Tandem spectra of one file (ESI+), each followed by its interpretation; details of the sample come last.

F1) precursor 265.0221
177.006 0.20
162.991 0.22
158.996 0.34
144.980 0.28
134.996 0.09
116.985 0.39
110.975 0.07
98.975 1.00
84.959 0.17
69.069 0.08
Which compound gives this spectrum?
Reads as calcium adduct ion (CaC7H13O8+). This scan alone may not settle the call. (p = 0.90). Retention 1.1 min.

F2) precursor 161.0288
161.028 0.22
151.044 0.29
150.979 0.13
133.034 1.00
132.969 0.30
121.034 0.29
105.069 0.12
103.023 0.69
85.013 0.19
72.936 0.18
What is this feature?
Neutral losses: CO to 133.034. Retention 1.2 min.

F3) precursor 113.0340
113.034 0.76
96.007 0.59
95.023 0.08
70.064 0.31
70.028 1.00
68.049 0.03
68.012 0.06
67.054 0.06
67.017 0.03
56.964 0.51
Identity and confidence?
[M+H]+ of C4H4N2O2; best candidate, uncertain: Uracil, O=c1cc[nH]c(=O)[nH]1. Class: Diazines. (p = 0.60). Retention 1.1 min.
Chance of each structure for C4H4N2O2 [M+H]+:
60% Uracil, O=c1cc[nH]c(=O)[nH]1
40% other
Peak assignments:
68.012 = C3H2NO+ (loss of CH3NO)
70.028 = C3H4NO+ (loss of HNCO)
95.023 = C4H3N2O+ (loss of H2O)
96.007 = C4H2NO2+ (loss of NH3)
113.034 = C4H5N2O2+ (precursor)

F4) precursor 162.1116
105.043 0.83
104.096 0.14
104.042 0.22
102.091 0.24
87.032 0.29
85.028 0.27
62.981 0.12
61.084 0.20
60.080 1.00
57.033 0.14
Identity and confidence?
The ion is C7H16NO3+. Retention 1.1 min.

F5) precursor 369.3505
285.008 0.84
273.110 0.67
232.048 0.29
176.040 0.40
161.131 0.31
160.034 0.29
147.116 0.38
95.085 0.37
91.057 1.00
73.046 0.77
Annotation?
Low-mass fragments fit 161.131 C12H17+, 147.116 C11H15+, 95.085 C7H11+. Retention 1.2 min.

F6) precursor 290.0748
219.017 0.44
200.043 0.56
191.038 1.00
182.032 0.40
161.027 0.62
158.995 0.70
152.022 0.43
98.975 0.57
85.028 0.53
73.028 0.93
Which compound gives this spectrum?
Low-mass fragments fit 85.028 C4H5O2+, 73.028 C3H5O2+. Retention 1.1 min.

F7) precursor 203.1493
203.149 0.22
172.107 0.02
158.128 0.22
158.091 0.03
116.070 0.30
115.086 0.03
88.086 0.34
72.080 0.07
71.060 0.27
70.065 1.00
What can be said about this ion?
[M+H]+ of C8H18N4O2; best candidate, uncertain: Symmetric dimethylarginine, CN=C(NC)NCCCC(N)C(=O)O. Class: Carboxylic acids and derivatives. (p = 0.52). Retention 1.2 min.
Chance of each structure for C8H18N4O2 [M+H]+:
52% Symmetric dimethylarginine, CN=C(NC)NCCCC(N)C(=O)O
12% N,N-dimethylarginine, [H]N=C(NCCCC(N)C(=O)O)N(C)C
36% other
Peak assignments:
70.065 = C4H8N+
71.060 = C3H7N2+
72.080 = C4H10N+
88.086 = C3H10N3+
116.070 = C5H10NO2+ (loss of C3H9N3)
158.128 = C7H16N3O+ (loss of CH3NO)
203.149 = C8H19N4O2+ (precursor)

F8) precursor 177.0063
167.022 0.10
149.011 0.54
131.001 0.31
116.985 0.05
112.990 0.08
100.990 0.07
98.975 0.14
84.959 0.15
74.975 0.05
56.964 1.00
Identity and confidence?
Reads as calcium adduct ion (CaC4H9O5+). (p = 0.97). Retention 1.2 min.

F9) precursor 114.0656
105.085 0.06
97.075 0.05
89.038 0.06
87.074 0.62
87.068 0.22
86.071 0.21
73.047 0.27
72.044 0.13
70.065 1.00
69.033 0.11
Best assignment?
The ion is C4H8N3O+. This scan alone may not settle the call. Retention 1.1 min.

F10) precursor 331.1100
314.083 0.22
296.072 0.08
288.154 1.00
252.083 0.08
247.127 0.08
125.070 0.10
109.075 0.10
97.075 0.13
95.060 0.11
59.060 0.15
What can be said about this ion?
C11H20N2NaO8+; most likely C11H20N2O8 as [M+Na]+. No structure assigned. Some main peaks are unassigned, so the spectrum may be mixed. Retention 1.1 min.

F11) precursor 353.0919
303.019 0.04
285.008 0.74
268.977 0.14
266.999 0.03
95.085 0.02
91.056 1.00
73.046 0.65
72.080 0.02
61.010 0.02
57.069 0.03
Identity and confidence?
Likely siloxane background ion. (p = 0.95). Retention 1.1 min.

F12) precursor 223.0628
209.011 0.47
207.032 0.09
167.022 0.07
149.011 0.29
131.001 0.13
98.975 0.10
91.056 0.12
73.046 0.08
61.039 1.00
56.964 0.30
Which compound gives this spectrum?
Unassigned. Retention 1.2 min.

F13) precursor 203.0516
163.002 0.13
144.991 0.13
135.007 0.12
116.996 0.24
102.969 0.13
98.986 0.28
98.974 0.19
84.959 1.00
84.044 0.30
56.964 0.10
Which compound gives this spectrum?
Reads as calcium adduct ion (CaC6H15N2OS+). (p = 0.66). Retention 1.1 min.

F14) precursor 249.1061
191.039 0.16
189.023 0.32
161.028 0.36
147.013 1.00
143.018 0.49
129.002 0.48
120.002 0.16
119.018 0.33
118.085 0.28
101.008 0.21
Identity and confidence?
Low-mass fragments fit 118.085 C5H12NO2+. Retention 1.1 min.

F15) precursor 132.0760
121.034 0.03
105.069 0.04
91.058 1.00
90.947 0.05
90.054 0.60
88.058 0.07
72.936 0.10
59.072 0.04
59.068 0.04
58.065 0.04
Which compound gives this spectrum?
The ion is C4H10N3O2+. Some main peaks are unassigned, so the spectrum may be mixed. Retention 1.1 min.

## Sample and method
Organism: Homo sapiens
Instrument: Orbitrap Fusion Lumos
Material: plasma (NIST RM 8231 suite)
Method: C18 HSS T3, positive mode
Group: suite 1 material B
Extract: cold ethanol protein precipitation
Project: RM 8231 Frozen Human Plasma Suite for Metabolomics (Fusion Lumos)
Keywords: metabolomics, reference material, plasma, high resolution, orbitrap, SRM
